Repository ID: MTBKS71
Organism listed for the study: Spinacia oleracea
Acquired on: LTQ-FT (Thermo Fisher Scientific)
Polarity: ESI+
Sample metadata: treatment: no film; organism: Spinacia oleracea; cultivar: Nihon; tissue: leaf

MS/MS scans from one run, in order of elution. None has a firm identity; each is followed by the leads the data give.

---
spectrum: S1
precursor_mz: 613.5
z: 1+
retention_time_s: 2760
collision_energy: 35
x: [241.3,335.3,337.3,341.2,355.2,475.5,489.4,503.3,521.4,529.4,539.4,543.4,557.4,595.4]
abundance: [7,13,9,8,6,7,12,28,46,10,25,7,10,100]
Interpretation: Best ion formula, uncertain: C39H65O5+. This spectrum alone may not be enough to confirm it.

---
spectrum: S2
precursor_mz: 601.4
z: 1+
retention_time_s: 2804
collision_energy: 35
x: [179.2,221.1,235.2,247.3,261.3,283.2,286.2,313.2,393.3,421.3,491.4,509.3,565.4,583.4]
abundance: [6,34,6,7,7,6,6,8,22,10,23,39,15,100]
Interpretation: Best ion formula, uncertain: C40H57O4+. This spectrum alone may not be enough to confirm it.

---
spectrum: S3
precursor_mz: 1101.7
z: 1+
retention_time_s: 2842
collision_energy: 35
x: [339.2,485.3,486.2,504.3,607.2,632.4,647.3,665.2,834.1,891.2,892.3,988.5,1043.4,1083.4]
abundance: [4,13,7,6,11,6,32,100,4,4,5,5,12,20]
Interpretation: Tentatively Aureobasidin A, CCC(C)C1NC(=O)C2CCCN2C(=O)C(Cc2ccccc2)N(C)C(=O)C(Cc2ccccc2)NC(=O)C(C(C)C)N(C)C(=O)C(C(C)CC)OC(=O)C(C(C)(C)O)N(C)C(=O)C(CC(C)C)NC(=O)C(C(C)C)N(C)C1=O or a related isomer (C60H92N8O11, [M+H]+). A better scan would help confirm this. Confidence 0.52.
Chance of each structure for C60H92N8O11 [M+H]+: Aureobasidin A, CCC(C)C1NC(=O)C2CCCN2C(=O)C(Cc2ccccc2)N(C)C(=O)C(Cc2ccccc2)NC(=O)C(C(C)C)N(C)C(=O)C(C(C)CC)OC(=O)C(C(C)(C)O)N(C)C(=O)C(CC(C)C)NC(=O)C(C(C)C)N(C)C1=O 0.52; CCC(C)C1OC(=O)C(C(C)(C)O)N(C)C(=O)C(CC(C)C)NC(=O)C(C(C)C)N(C)C(=O)C(CC(C)C)NC(=O)C2CCCN2C(=O)C(Cc2ccccc2)N(C)C(=O)C(Cc2ccccc2)NC(=O)C(C(C)C)N(C)C1=O 0.05; CCC(C)C1NC(=O)C2CCCN2C(=O)C(Cc2ccccc2)N(C)C(=O)C(Cc2ccccc2)NC(=O)C(C(C)C)N(C)C(=O)C(C(C)CC)OC(=O)C(C(O)CC)N(C)C(=O)C(CC(C)C)NC(=O)C(C(C)C)N(C)C1=O 0.04; other 0.39

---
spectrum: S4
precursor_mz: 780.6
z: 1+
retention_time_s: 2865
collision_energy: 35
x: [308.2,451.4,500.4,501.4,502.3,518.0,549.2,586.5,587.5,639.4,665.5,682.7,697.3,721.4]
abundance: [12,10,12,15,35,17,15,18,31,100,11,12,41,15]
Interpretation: Best ion formula, uncertain: C44H79NO8P+. This spectrum alone may not be enough to confirm it. Confidence 0.70.

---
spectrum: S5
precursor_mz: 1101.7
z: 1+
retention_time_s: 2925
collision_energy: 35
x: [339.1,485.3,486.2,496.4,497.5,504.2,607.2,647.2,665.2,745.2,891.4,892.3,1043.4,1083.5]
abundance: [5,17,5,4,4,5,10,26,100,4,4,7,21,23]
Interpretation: Tentatively Aureobasidin A, CCC(C)C1NC(=O)C2CCCN2C(=O)C(Cc2ccccc2)N(C)C(=O)C(Cc2ccccc2)NC(=O)C(C(C)C)N(C)C(=O)C(C(C)CC)OC(=O)C(C(C)(C)O)N(C)C(=O)C(CC(C)C)NC(=O)C(C(C)C)N(C)C1=O or a related isomer (C60H92N8O11, [M+H]+). A better scan would help confirm this. Confidence 0.52.
Chance of each structure for C60H92N8O11 [M+H]+: Aureobasidin A, CCC(C)C1NC(=O)C2CCCN2C(=O)C(Cc2ccccc2)N(C)C(=O)C(Cc2ccccc2)NC(=O)C(C(C)C)N(C)C(=O)C(C(C)CC)OC(=O)C(C(C)(C)O)N(C)C(=O)C(CC(C)C)NC(=O)C(C(C)C)N(C)C1=O 0.52; CCC(C)C1OC(=O)C(C(C)(C)O)N(C)C(=O)C(CC(C)C)NC(=O)C(C(C)C)N(C)C(=O)C(CC(C)C)NC(=O)C2CCCN2C(=O)C(Cc2ccccc2)N(C)C(=O)C(Cc2ccccc2)NC(=O)C(C(C)C)N(C)C1=O 0.03; other 0.45

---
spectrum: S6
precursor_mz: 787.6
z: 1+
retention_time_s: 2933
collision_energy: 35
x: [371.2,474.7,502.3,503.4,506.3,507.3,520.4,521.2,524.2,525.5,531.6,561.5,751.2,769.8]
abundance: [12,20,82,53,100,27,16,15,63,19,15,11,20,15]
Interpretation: Best ion formula, uncertain: C44H85NO8P+. What was isolated is the M+1 isotope of that ion.

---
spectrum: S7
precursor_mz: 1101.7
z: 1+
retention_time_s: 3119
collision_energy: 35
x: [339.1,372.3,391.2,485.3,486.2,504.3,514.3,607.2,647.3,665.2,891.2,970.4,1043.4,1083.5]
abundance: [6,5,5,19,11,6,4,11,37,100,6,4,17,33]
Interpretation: Tentatively Aureobasidin A, CCC(C)C1NC(=O)C2CCCN2C(=O)C(Cc2ccccc2)N(C)C(=O)C(Cc2ccccc2)NC(=O)C(C(C)C)N(C)C(=O)C(C(C)CC)OC(=O)C(C(C)(C)O)N(C)C(=O)C(CC(C)C)NC(=O)C(C(C)C)N(C)C1=O or a related isomer (C60H92N8O11, [M+H]+). A better scan would help confirm this. Confidence 0.52.
Chance of each structure for C60H92N8O11 [M+H]+: Aureobasidin A, CCC(C)C1NC(=O)C2CCCN2C(=O)C(Cc2ccccc2)N(C)C(=O)C(Cc2ccccc2)NC(=O)C(C(C)C)N(C)C(=O)C(C(C)CC)OC(=O)C(C(C)(C)O)N(C)C(=O)C(CC(C)C)NC(=O)C(C(C)C)N(C)C1=O 0.52; CCC(C)C1OC(=O)C(C(C)(C)O)N(C)C(=O)C(CC(C)C)NC(=O)C(C(C)C)N(C)C(=O)C(CC(C)C)NC(=O)C2CCCN2C(=O)C(Cc2ccccc2)N(C)C(=O)C(Cc2ccccc2)NC(=O)C(C(C)C)N(C)C1=O 0.03; other 0.45

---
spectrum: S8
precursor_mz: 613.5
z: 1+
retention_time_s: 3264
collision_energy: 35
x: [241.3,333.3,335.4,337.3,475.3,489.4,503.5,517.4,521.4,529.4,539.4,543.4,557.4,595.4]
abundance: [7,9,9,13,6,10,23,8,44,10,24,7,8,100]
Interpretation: Best ion formula, uncertain: C39H65O5+. This spectrum alone may not be enough to confirm it.

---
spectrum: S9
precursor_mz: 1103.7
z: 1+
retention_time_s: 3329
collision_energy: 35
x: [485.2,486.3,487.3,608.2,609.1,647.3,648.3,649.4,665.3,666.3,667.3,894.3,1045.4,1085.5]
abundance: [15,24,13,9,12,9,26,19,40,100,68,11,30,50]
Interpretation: Tentatively Aureobasidin A, CCC(C)C1NC(=O)C2CCCN2C(=O)C(Cc2ccccc2)N(C)C(=O)C(Cc2ccccc2)NC(=O)C(C(C)C)N(C)C(=O)C(C(C)CC)OC(=O)C(C(C)(C)O)N(C)C(=O)C(CC(C)C)NC(=O)C(C(C)C)N(C)C1=O or a related isomer (C60H92N8O11, [M+H]+). What was isolated is the M+2 isotope of that ion. Confidence 0.52.
